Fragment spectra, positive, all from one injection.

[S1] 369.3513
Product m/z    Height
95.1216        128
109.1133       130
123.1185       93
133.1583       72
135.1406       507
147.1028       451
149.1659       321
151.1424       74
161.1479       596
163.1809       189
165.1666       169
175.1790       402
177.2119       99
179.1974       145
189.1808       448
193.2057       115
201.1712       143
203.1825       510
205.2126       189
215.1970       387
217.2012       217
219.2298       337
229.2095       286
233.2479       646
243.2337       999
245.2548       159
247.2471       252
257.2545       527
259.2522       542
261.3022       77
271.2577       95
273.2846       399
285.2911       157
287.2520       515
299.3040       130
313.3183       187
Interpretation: The ion is C27H45+. A better scan would help confirm this. Much of the strong signal is not assigned to this ion. RT 1713 s.

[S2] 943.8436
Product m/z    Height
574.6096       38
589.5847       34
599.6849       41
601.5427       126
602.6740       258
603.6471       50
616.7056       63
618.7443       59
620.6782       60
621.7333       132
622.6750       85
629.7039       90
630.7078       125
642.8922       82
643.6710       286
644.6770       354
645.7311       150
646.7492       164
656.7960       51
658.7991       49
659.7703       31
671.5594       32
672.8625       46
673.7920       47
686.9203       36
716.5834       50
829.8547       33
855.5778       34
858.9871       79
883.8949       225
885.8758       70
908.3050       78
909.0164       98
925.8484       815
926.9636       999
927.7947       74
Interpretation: Tentative composition C59H111N2O6+. Another ion of the same compound would help confirm this. RT 1705 s.

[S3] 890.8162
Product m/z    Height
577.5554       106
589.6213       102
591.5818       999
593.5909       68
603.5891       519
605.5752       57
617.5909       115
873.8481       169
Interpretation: The ion is C56H108NO6+. A better scan would help confirm this. RT 1712 s.

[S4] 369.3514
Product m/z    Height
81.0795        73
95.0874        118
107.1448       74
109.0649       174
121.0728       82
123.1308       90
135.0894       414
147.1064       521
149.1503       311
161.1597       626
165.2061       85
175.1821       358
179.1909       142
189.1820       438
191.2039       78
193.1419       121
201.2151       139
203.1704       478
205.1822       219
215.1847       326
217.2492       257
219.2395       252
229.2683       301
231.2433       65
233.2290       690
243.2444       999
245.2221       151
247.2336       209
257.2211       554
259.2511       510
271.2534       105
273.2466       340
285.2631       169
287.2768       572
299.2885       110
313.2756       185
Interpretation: Tentative composition C27H45+. A better scan would help confirm this. Much of the strong signal is not assigned to this ion. RT 1705 s.

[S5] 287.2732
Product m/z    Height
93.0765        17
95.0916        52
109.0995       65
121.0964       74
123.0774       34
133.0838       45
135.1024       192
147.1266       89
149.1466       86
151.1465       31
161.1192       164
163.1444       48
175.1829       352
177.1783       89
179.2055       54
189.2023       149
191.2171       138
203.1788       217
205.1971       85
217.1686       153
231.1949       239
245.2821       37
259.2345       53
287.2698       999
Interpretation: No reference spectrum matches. No confident formula. RT 1716 s.

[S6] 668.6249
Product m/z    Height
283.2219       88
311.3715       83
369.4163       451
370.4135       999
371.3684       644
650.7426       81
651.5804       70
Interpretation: Tentative composition C45H80NO2+. What was isolated is the M+2 isotope of that ion. RT 1712 s.

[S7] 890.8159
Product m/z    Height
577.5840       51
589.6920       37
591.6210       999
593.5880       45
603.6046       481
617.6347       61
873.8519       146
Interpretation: The ion is C56H108NO6+. A better scan would help confirm this. RT 1703 s.

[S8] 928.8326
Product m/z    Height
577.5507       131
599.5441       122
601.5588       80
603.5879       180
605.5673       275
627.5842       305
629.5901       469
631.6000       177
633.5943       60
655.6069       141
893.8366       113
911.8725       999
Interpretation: Tentative composition C59H110NO6+. RT 1705 s.

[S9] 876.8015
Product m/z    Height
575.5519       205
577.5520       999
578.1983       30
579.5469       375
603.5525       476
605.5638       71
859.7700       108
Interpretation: The ion is C55H106NO6+. A better scan would help confirm this. RT 1707 s.

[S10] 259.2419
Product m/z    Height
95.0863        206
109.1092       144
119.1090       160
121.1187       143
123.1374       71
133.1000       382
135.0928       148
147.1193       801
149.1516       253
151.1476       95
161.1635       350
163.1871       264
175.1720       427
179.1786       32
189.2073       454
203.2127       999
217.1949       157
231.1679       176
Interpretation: The ion is C19H31+. A better scan would help confirm this. Much of the strong signal is not assigned to this ion. RT 1716 s.

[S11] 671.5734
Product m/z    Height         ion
135.1171       33
147.1171       52             C11H15+
161.1328       53             C12H17+
303.2299       999            C18H32NaO2+
304.2333       134
369.3522       152            C27H45+
671.5750       818            C45H76NaO2+ precursor
Interpretation: Tentatively the lipid CE 18:2 (C45H76O2, [M+Na]+). RT 1709 s.

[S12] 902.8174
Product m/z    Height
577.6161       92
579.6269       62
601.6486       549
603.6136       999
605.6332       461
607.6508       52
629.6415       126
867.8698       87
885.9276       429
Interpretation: The ion is C57H108NO6+. RT 1707 s.

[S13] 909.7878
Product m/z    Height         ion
599.5377       99
603.5749       45
605.6142       78
625.6017       626
626.6867       103
627.5735       999            C42H75O3+
628.5098       153
653.5634       116
Interpretation: C57H106NaO6+; most likely C57H106O6 as [M+Na]+. No structure assigned. Class: Glycerolipids. A better scan would help confirm this. RT 1724 s.

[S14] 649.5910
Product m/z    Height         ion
95.0854        98             C7H11+
107.0856       37             C8H11+
109.1012       80             C8H13+
121.1013       51             C9H13+
123.1170       62             C9H15+
135.1171       61             C10H15+
137.1328       38             C10H17+
147.1171       37             C11H15+
149.1327       59             C11H17+
161.1328       34             C12H17+
163.1484       42             C12H19+
189.1642       39             C14H21+
193.1952       34             C14H25+
203.1799       34             C15H23+
205.1951       36             C15H25+
219.2112       39             C16H27+
287.2742       35             C21H35+
301.2894       55             C22H37+
307.2636       41             C20H35O2+
313.2896       45             C23H37+
315.3051       38             C23H39+
319.2634       101            C21H35O2+
321.2794       82             C21H37O2+
327.3055       51             C24H39+
329.3210       39             C24H41+
333.2793       109            C22H37O2+
335.2953       37             C22H39O2+
341.3205       56             C25H41+
347.2949       77             C23H39O2+
361.3110       145            C24H41O2+
373.3109       142            C25H41O2+
375.3265       34             C25H43O2+
387.3268       76             C26H43O2+
415.3578       45             C28H47O2+
441.3735       83             C30H49O2+
649.5927       999            C45H77O2+ precursor
Interpretation: Tentatively the lipid CE 18:2 (C45H76O2, [M+H]+). RT 1718 s.

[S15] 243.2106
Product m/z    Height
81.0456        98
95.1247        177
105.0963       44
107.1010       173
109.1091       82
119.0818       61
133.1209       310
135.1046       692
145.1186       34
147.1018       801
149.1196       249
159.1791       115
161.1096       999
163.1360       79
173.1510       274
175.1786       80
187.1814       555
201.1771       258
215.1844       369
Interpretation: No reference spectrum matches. No confident formula. RT 1714 s.

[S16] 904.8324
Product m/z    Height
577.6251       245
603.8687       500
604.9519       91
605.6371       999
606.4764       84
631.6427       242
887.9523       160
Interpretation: Tentative composition C57H110NO6+. A better scan would help confirm this. RT 1722 s.

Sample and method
Species: Homo sapiens
Acquired on: LTQ Velos ETD
Method: LC-MS/MS lipidomics positive mode
Material: blood plasma
Clinical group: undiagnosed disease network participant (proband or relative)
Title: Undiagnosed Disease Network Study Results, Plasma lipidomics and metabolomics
